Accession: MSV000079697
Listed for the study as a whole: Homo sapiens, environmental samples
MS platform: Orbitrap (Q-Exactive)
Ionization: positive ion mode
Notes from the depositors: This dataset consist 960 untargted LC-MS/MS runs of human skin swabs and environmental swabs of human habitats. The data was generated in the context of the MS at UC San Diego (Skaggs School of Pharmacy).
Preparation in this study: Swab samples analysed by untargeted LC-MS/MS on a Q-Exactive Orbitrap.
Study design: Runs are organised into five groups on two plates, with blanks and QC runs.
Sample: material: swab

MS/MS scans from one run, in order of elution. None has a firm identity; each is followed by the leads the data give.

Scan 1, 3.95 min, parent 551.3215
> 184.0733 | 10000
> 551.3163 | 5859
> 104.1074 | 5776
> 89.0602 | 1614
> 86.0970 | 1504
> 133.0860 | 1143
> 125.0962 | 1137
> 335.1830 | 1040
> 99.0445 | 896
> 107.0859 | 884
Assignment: Low-mass fragments fit 125.0962 C8H13O+, 107.0859 C8H11+, 104.1074 C5H14NO+, 99.0445 C5H7O2+, 89.0602 C4H9O2+, 86.0970 C5H12N+. Commonly read as 104.1074 (choline), 89.0602 (polyethylene glycol unit), though other structures fit. No formula scored well. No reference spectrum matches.

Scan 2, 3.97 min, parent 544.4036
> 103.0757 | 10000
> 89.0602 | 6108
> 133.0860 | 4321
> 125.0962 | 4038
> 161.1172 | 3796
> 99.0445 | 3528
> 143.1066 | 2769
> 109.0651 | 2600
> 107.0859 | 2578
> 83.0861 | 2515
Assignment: C26H58NO10+; most likely C26H54O10 as [M+NH4]+. No structure assigned. This scan alone may not settle the call.
Candidates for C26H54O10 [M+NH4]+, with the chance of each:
- CC(O)COC(C)COC(C)COC(C)COC(C)COC(C)COC(C)COC(C)COCCO (in silico) (0.12)
- CCOCC(O)COC(C)COC(C)COC(C)COC(C)COC(C)COC(C)COC(C)CO (0.04)
- CC(CO)OCC(C)OCC(C)OCC(C)OCC(C)OCC(C)OCC(C)OCC(C)OCCO (in silico) (0.04)
- other (0.80)
Fragment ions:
- 83.0861 = C6H11+
- 89.0602 = C4H9O2+
- 99.0445 = C5H7O2+
- 103.0757 = C5H11O2+
- 107.0859 = C8H11+
- 109.0651 = C7H9O+
- 125.0962 = C8H13O+
- 143.1066 = C8H15O2+
- 161.1172 = C8H17O3+

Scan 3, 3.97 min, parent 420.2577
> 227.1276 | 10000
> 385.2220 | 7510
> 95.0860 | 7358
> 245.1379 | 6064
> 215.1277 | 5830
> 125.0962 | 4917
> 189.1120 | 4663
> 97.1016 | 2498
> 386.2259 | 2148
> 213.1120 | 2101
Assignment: Tentative composition C20H38NO8+.
Fragment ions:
- 95.0860 = C7H11+
- 97.1016 = C7H13+
- 125.0962 = C8H13O+
- 189.1120 = C9H17O4+
- 213.1120 = C11H17O4+
- 215.1277 = C11H19O4+
- 227.1276 = C12H19O4+ (C8H19NO4 lost)
- 245.1379 = C12H21O5+ (C8H17NO3 lost)
- 385.2220 = C20H33O7+ (H2O + NH3 lost)

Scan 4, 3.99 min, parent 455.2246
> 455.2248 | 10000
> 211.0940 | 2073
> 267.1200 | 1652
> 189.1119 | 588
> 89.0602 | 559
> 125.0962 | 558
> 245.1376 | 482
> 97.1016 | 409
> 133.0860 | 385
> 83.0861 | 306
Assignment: Tentative composition C21H36NaO9+.
Fragment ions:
- 83.0861 = C6H11+
- 89.0602 = C4H9O2+
- 97.1016 = C7H13+
- 125.0962 = C8H13O+
- 189.1119 = C9H17O4+
- 211.0940 = C9H16NaO4+
- 245.1376 = C12H21O5+
- 267.1200 = C12H20NaO5+ (C9H16O4 lost)
- 455.2248 = precursor

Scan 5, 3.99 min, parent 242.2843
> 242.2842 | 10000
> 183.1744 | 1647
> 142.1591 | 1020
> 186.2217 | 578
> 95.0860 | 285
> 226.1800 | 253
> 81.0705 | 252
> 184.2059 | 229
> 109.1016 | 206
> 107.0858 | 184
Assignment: Ion formula C16H36N+; adduct and structure open.

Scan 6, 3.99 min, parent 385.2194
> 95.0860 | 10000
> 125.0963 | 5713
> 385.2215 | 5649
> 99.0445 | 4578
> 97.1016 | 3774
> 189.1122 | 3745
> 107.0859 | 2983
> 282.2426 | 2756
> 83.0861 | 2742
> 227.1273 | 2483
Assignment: Low-mass fragments fit 125.0963 C8H13O+, 107.0859 C8H11+, 99.0445 C5H7O2+, 97.1016 C7H13+, 95.0860 C7H11+, 83.0861 C6H11+. Candidate ion formulas, none certain: C18H34NaO7+, score 0.17. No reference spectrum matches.

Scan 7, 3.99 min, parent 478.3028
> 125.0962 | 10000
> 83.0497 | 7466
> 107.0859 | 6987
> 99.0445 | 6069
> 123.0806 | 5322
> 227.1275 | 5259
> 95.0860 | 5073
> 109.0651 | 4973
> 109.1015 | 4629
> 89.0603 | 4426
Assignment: Tentative composition C23H44NO9+.
Fragment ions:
- 83.0497 = C5H7O+
- 89.0603 = C4H9O2+
- 95.0860 = C7H11+
- 99.0445 = C5H7O2+
- 107.0859 = C8H11+
- 109.0651 = C7H9O+
- 109.1015 = C8H13+
- 123.0806 = C8H11O+
- 125.0962 = C8H13O+
- 227.1275 = C12H19O4+

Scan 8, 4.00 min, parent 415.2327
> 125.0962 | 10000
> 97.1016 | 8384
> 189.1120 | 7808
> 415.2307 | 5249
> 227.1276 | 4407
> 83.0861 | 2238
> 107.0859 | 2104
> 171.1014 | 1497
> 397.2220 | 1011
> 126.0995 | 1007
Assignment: Mass differences fit H2O to 397.2220. Candidate ion formulas, none certain: C21H35O8+, score 0.85. Assuming C21H35O8+: fragments: 397.2220 C21H33O7+, 227.1276 C12H19O4+, 189.1120 C9H17O4+, 171.1014 C9H15O3+, 125.0962 C8H13O+, 107.0859 C8H11+, 97.1016 C7H13+, 83.0861 C6H11+. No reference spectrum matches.

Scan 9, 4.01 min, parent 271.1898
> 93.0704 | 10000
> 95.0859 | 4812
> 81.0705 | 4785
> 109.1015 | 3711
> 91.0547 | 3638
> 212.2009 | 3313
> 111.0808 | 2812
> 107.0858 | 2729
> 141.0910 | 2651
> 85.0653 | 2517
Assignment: C15H27O4+; most likely C15H26O4 as [M+H]+. No structure assigned.
Fragment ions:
- 81.0705 = C6H9+ (C9H18O4 lost)
- 85.0653 = C5H9O+ (C10H18O3 lost)
- 91.0547 = C7H7+ (C8H20O4 lost)
- 93.0704 = C7H9+ (C8H18O4 lost)
- 95.0859 = C7H11+ (C8H16O4 lost)
- 107.0858 = C8H11+ (C7H16O4 lost)
- 109.1015 = C8H13+ (C7H14O4 lost)
- 111.0808 = C7H11O+ (C8H16O3 lost)
- 141.0910 = C8H13O2+ (C7H14O2 lost)

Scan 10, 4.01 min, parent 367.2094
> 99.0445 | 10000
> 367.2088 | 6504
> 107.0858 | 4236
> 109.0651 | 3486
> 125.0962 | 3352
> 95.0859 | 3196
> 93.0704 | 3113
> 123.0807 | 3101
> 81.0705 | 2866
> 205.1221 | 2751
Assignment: Low-mass fragments fit 125.0962 C8H13O+, 123.0807 C8H11O+, 109.0651 C7H9O+, 107.0858 C8H11+, 99.0445 C5H7O2+, 95.0859 C7H11+, 93.0704 C7H9+, 81.0705 C6H9+. Candidate ion formulas, none certain: C18H32NaO6+, score 0.11. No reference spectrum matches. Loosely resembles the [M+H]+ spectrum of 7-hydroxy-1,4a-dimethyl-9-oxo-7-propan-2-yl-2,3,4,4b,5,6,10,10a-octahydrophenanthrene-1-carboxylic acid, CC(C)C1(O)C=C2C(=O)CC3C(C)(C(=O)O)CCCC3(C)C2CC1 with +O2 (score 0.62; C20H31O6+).

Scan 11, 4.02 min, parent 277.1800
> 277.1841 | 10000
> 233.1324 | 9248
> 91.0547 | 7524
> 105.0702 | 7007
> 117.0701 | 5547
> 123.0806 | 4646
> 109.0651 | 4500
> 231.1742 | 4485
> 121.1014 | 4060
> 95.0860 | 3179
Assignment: Mass differences fit CH2O2 to 231.1742. Low-mass fragments fit 123.0806 C8H11O+, 121.1014 C9H13+, 117.0701 C9H9+, 109.0651 C7H9O+, 105.0702 C8H9+, 95.0860 C7H11+, 91.0547 C7H7+. Commonly read as 91.0547 (benzyl or tropylium), though other structures fit. No formula scored well. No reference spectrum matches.

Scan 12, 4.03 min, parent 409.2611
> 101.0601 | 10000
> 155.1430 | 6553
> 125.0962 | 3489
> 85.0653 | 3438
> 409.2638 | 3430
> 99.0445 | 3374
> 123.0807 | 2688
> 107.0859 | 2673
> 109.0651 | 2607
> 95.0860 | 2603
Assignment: Candidate ion formulas, none certain: C20H41O6S+, score 0.76. Top candidate: [M+H]+ of C20H40O6S. Assuming C20H41O6S+: fragment formulas: 155.1430 C10H19O+, 125.0962 C8H13O+, 123.0807 C8H11O+, 109.0651 C7H9O+, 107.0859 C8H11+, 101.0601 C5H9O2+, 99.0445 C5H7O2+, 95.0860 C7H11+, 85.0653 C5H9O+. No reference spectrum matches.

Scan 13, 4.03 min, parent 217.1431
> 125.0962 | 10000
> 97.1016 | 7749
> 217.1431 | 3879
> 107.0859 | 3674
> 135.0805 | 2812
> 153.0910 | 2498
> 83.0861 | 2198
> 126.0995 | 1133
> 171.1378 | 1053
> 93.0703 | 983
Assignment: [M+H]+ of C11H20O4; best candidate, uncertain: azelaic acid monoethyl ester, CCOC(=O)CCCCCCCC(=O)O.
Candidates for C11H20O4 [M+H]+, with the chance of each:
- azelaic acid monoethyl ester, CCOC(=O)CCCCCCCC(=O)O (0.55)
- Undecanedioic acid, O=C(O)CCCCCCCCCC(=O)O (0.03)
- other (0.42)
Fragment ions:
- 83.0861 = C6H11+ (C5H10O4 lost)
- 93.0703 = C7H9+ (C4H12O4 lost)
- 97.1016 = C7H13+ (C4H8O4 lost)
- 107.0859 = C8H11+ (C3H10O4 lost)
- 125.0962 = C8H13O+ (C3H8O3 lost)
- 135.0805 = C9H11O+ (C2H10O3 lost)
- 153.0910 = C9H13O2+ (C2H8O2 lost)
- 171.1378 = C10H19O2+ (CH2O2 lost)
- 217.1431 = precursor

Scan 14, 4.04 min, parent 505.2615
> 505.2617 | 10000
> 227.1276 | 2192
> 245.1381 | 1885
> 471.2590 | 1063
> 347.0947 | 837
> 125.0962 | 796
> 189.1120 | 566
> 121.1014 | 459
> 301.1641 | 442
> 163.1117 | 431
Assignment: Low-mass fragments fit 125.0962 C8H13O+, 121.1014 C9H13+. Candidate ion formulas, none certain: C28H41O6S+, score 0.36; C22H42NaO11+, score 0.21. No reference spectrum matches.

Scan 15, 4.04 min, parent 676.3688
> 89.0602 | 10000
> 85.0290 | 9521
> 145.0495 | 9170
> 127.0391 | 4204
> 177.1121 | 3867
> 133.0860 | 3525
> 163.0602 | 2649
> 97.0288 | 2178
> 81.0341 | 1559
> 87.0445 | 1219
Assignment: Tentative composition C36H54NO11+.
Fragment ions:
- 81.0341 = C5H5O+
- 85.0290 = C4H5O2+
- 87.0445 = C4H7O2+
- 89.0602 = C4H9O2+
- 97.0288 = C5H5O2+
- 127.0391 = C6H7O3+
- 145.0495 = C6H9O4+
- 163.0602 = C6H11O5+
- 177.1121 = C8H17O4+
